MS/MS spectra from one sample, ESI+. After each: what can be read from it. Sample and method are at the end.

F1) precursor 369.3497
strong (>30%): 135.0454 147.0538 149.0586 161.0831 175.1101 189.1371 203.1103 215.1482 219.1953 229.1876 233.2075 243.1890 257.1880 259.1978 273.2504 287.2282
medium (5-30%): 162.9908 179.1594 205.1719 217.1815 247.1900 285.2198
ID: Composition C27H45+; not identified further. A better scan would help confirm this. Much of the strong signal is not assigned to this ion. Retention time: 28.5 min.

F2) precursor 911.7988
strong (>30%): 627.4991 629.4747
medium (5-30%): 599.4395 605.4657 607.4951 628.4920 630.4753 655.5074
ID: Composition C57H108NaO6+; not identified further. A better scan would help confirm this. Retention time: 28.8 min.

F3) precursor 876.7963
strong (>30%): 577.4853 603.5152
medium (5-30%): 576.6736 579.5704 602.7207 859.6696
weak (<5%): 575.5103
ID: Tentative composition C55H106NO6+. Retention time: 28.6 min.

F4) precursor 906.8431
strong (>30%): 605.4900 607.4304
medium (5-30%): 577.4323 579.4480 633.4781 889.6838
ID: Tentative composition C57H112NO6+. A better scan would help confirm this. Much of the strong signal is not assigned to this ion. Retention time: 28.7 min.

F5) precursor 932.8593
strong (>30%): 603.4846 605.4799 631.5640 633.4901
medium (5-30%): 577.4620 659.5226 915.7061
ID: Composition C59H114NO6+; not identified further. Much of the strong signal is not assigned to this ion. Retention time: 28.7 min.

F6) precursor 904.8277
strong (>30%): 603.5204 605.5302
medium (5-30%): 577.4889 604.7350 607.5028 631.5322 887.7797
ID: Tentative composition C57H110NO6+. A better scan would help confirm this. Much of the strong signal is not assigned to this ion. Retention time: 28.6 min.

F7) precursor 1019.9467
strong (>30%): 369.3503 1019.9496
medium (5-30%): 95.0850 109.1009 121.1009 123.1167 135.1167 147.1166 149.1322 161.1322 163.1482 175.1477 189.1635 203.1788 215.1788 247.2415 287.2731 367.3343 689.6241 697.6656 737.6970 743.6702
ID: Tentative composition C72H123O2+. A better scan would help confirm this. Retention time: 28.7 min.
Structure candidates for C72H122O2 [M+H]+, most likely first: 0.25 CC(C)CCCC(C)C1CCC2C3CC=C4CC(CCCCCCCCC=CCCCCCCCC(=O)OC5CCC6(C)C(=CCC7C6CCC6(C)C(C(C)CCCC(C)C)CCC76)C5)CCC4(C)C3CCC12C; 0.75 not listed

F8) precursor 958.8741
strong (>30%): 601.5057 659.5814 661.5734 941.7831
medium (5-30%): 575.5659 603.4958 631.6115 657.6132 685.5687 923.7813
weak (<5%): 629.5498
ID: Tentative composition C61H116NO6+. Retention time: 28.8 min.

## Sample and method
Source: Homo sapiens
Mass spectrometer: LTQ Velos ETD
Method: LC-MS/MS lipidomics positive mode
Material: blood plasma
Clinical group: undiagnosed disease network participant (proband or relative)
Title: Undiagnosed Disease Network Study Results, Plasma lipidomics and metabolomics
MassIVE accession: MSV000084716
